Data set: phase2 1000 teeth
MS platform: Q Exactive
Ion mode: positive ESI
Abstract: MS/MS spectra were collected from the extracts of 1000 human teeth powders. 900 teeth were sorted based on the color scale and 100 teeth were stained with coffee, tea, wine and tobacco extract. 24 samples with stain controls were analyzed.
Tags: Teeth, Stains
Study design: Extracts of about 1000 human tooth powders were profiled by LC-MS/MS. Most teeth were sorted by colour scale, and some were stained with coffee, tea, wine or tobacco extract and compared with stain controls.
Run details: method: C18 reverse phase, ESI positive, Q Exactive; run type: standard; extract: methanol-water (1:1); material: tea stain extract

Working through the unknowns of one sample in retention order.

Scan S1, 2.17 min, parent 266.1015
266.1019:55 <C13H16NO5+ (precursor)>
248.1629:32
248.1281:111
248.0914:121 <C13H14NO4+ (H2O lost)>
230.1167:35
230.0807:42 <C13H12NO3+ (2 H2O lost)>
220.1304:36
220.0966:131 <C12H14NO3+ (CH2O2 lost)>
202.1207:38
202.0857:340 <C12H12NO2+ (CH2O2 + H2O lost)>
184.0753:36
177.0543:721 <C10H9O3+ (C3H7NO2 lost)>
167.1063:42 <C10H15O2+ (C3HNO3 lost)>
166.0860:142 <C9H12NO2+ (C4H4O3 lost)>
149.0961:33
145.0281:198 <C9H5O2+ (C4H11NO3 lost)>
131.0492:52 <C9H7O+ (C4H9NO4 lost)>
121.1007:49 <C9H13+ (C4H3NO5 lost)>
120.0806:1000 <C8H10N+ (C5H6O5 lost)>
112.0755:34
103.0541:48 <C8H7+ (C5H9NO5 lost)>
101.0231:150 <C4H5O3+ (C9H11NO2 lost)>
Result: [M+H]+ of C13H15NO5; best candidate, uncertain: N-succinyl-phenylalanine, O=C(O)CCC(=O)NC(Cc1ccccc1)C(=O)O. Likely class: Carboxylic acids and derivatives. Estimated probability 0.58.
Candidates for C13H15NO5 [M+H]+, with the chance of each: N-succinyl-phenylalanine, O=C(O)CCC(=O)NC(Cc1ccccc1)C(=O)O: 58% | not listed: 42%

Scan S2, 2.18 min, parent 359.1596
359.1599:322 <C19H23N2O5+ (precursor)>
268.1537:294
250.1433:1000 <C14H20NO3+ (C5H3NO2 lost)>
236.1278:70 <C13H18NO3+ (C6H5NO2 lost)>
222.1484:69 <C13H20NO2+ (C6H3NO3 lost)>
204.1381:66 <C13H18NO+ (C6H5NO4 lost)>
200.1277:996 <C10H18NO3+ (C9H5NO2 lost)>
182.1173:128 <C10H16NO2+ (C9H7NO3 lost)>
158.0810:914 <C7H12NO3+>
149.0960:88 <C10H13O+>
147.0439:76 <C9H7O2+>
130.0862:57 <C6H12NO2+>
126.0547:122 <C6H8NO2+>
124.0391:49 <C6H6NO2+>
121.1008:56 <C9H13+>
121.0646:342 <C8H9O+>
116.0704:224 <C5H10NO2+>
112.0755:116 <C6H10NO+>
98.0599:112 <C5H8NO+>
96.0442:374 <C5H6NO+>
86.0964:154 <C5H12N+>
84.0444:93 <C4H6NO+>
Result: Tentative composition C19H23N2O5+. Estimated probability 0.54.

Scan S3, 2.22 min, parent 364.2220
269.1488:54 <C13H21N2O4+ (C6H9N lost)>
223.1437:207 <C12H19N2O2+ (C7H11NO2 lost)>
219.1495:85 <C13H19N2O+ (C6H11NO3 lost)>
199.1437:158 <C10H19N2O2+ (C9H11NO2 lost)>
171.1488:407 <C9H19N2O+ (C10H11NO3 lost)>
167.1063:388 <C10H15O2+ (C9H15N3O2 lost)>
166.0857:68 <C9H12NO2+ (C10H18N2O2 lost)>
155.0812:383 <C7H11N2O2+>
149.0958:177 <C10H13O+>
139.1116:179 <C9H15O+>
125.0594:77 <C7H9O2+>
123.1165:246 <C9H15+>
121.1009:1000 <C9H13+>
120.0805:338 <C8H10N+>
107.0854:152 <C8H11+>
96.0442:107 <C5H6NO+>
95.0854:117 <C7H11+>
93.0697:187 <C7H9+>
86.0964:107 <C5H12N+>
85.0283:64 <C4H5O2+>
84.0806:81 <C5H10N+>
81.0699:176 <C6H9+>
Result: Tentative composition C19H30N3O4+. Estimated probability 0.52.
